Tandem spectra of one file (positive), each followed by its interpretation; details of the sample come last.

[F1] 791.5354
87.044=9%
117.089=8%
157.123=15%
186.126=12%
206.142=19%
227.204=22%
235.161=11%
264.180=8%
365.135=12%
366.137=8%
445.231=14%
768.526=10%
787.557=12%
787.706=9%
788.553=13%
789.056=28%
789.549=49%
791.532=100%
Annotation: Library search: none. No formula scored well. By mass alone: 157.123 C9H17O2+, 87.044 C4H7O2+. Retention time: 9.4 min.

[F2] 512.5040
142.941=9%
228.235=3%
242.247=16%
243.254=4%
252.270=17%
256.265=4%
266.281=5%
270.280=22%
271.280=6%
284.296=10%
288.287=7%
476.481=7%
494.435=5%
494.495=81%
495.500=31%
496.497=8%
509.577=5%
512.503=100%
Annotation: Ion formula C32H66NO3+; adduct and structure open. This scan alone may not settle the call. Retention time: 9.4 min.

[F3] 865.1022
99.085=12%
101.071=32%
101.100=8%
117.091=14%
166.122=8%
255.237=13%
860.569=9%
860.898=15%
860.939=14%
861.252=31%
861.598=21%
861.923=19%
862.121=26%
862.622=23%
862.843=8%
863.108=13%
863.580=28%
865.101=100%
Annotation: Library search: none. No formula scored well. By mass alone: 101.071 C4H9N2O+. Retention time: 9.8 min.

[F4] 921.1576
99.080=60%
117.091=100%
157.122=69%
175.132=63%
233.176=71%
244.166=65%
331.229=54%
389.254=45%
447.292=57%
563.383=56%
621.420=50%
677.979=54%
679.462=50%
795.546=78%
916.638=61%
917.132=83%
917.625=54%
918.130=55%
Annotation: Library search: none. No formula scored well. By mass alone: 117.091 C6H13O2+. Retention time: 9.5 min.

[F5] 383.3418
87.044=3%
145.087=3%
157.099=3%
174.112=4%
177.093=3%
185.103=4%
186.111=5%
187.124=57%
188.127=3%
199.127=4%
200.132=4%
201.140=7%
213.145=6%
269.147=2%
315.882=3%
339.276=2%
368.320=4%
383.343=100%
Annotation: Ion formula probably C26H43N2+. This scan alone may not settle the call. Retention time: 9.8 min.

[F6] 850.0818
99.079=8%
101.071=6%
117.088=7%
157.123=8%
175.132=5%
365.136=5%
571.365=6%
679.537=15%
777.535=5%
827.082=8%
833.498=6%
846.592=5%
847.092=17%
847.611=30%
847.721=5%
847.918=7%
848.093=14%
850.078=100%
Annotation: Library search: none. No formula scored well. By mass alone: 157.123 C9H17O2+, 101.071 C4H9N2O+. Retention time: 9.8 min.

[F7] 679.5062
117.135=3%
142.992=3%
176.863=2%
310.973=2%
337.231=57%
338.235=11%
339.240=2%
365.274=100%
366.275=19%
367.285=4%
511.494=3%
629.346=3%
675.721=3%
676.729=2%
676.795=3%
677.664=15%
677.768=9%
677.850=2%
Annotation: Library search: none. Ranked ion formulas (unconfirmed): C37H72N2NaO5S+, score 0.11. Retention time: 9.6 min.

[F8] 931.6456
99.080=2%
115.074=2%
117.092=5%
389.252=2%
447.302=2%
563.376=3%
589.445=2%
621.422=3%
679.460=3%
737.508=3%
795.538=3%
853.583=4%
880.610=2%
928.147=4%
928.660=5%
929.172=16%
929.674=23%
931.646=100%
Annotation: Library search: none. No formula scored well. By mass alone: 99.080 C6H11O+. Retention time: 9.5 min.

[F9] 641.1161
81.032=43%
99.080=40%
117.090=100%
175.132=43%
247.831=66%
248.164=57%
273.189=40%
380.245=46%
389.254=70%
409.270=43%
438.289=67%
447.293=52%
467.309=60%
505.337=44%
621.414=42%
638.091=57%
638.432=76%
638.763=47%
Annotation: Ion formula probably C30H25O16+. This scan alone may not settle the call. Some main peaks are unassigned, so the spectrum may be mixed. Retention time: 9.8 min.

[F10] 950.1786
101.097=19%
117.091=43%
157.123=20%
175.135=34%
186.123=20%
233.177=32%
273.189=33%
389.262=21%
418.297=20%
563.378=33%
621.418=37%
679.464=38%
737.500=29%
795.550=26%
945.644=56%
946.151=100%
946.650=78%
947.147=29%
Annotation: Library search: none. No formula scored well. By mass alone: 157.123 C9H17O2+, 117.091 C6H13O2+. Retention time: 9.7 min.

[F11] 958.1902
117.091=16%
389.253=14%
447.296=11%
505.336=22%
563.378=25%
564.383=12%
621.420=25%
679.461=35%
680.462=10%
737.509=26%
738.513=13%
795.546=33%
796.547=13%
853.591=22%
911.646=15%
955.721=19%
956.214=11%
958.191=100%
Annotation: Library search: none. No formula scored well. By mass alone: 117.091 C6H13O2+. Retention time: 9.7 min.

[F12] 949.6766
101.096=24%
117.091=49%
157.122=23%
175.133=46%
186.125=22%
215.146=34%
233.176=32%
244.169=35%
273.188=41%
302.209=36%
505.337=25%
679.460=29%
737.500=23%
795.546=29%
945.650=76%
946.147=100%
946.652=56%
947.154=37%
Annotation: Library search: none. No formula scored well. By mass alone: 117.091 C6H13O2+. Retention time: 9.8 min.

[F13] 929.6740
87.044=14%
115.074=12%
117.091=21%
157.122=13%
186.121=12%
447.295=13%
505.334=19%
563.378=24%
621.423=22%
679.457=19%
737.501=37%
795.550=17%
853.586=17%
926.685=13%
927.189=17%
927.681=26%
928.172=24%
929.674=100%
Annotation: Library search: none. No formula scored well. By mass alone: 157.122 C9H17O2+, 87.044 C4H7O2+. Retention time: 9.5 min.

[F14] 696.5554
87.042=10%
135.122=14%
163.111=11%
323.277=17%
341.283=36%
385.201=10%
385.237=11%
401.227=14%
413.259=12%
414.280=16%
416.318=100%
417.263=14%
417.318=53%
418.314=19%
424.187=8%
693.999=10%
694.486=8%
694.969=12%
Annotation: Ion formula probably C44H74NO5+. Retention time: 9.8 min.

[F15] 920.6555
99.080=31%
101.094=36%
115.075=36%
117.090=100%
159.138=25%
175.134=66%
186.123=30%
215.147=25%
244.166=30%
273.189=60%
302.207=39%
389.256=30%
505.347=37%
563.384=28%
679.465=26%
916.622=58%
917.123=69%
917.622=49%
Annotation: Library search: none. No formula scored well. By mass alone: 159.138 C9H19O2+, 99.080 C6H11O+. Retention time: 9.5 min.

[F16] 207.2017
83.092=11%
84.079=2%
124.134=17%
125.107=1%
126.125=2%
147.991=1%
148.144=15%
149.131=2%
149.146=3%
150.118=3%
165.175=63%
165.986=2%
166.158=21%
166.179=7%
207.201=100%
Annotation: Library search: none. No formula scored well. Retention time: 9.6 min.

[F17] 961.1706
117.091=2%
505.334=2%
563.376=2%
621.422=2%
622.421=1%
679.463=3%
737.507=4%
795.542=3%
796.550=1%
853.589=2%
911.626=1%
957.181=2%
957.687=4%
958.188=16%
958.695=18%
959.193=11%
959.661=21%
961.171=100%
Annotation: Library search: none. No formula scored well. By mass alone: 117.091 C6H13O2+. Retention time: 9.7 min.

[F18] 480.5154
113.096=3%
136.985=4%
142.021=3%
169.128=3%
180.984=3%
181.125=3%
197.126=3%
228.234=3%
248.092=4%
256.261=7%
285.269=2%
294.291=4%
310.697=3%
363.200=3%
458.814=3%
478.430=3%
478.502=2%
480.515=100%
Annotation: Ion formula probably C32H66NO+. This scan alone may not settle the call. Retention time: 9.4 min.

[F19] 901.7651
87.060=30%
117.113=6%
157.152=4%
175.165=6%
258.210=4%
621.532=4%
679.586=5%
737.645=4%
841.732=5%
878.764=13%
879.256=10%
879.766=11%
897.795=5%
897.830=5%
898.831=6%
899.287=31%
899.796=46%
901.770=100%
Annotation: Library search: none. No formula scored well. By mass alone: 117.113 C4H13N4+. Retention time: 9.5 min.

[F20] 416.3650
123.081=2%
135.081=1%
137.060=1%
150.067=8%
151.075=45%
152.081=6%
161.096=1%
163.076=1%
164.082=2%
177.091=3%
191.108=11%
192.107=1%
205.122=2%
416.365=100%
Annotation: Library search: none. Ranked ion formulas (unconfirmed): C24H51NO2P+, score 0.09. By mass alone: 123.081 C8H11O+. Retention time: 9.4 min.

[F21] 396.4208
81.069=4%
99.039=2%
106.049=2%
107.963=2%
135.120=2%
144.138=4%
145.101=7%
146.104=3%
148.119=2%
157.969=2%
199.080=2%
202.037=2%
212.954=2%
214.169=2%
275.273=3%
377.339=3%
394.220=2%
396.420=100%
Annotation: Ion formula probably C26H54NO+. This scan alone may not settle the call. Retention time: 9.4 min.

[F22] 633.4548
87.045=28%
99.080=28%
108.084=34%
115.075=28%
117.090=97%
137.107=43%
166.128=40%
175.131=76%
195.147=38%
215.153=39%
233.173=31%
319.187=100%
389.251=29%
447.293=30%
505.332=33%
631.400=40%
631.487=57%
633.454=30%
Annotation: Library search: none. No formula scored well. By mass alone: 137.107 C8H13N2+, 115.075 C6H11O2+. Retention time: 9.8 min.

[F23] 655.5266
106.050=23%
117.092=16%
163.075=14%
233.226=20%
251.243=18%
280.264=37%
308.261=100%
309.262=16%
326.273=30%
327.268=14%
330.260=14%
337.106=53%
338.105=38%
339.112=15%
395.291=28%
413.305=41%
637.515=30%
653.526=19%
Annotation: Ion formula C37H71N2O7+; adduct and structure open. This scan alone may not settle the call. Retention time: 9.4 min.

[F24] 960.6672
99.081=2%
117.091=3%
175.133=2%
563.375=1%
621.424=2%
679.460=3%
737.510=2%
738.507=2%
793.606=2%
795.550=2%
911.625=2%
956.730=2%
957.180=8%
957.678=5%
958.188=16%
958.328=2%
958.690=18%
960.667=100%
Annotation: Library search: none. No formula scored well. By mass alone: 117.091 C6H13O2+, 99.081 C6H11O+. Retention time: 9.7 min.

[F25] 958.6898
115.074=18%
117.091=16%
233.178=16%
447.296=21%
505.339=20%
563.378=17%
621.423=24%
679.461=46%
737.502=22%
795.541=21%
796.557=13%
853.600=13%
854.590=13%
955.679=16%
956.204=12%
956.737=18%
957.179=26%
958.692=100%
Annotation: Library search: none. No formula scored well. By mass alone: 117.091 C6H13O2+. Retention time: 9.7 min.

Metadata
Species: Homo sapiens
MS platform: maXis
Material: feces
Title: Danone fermentation study
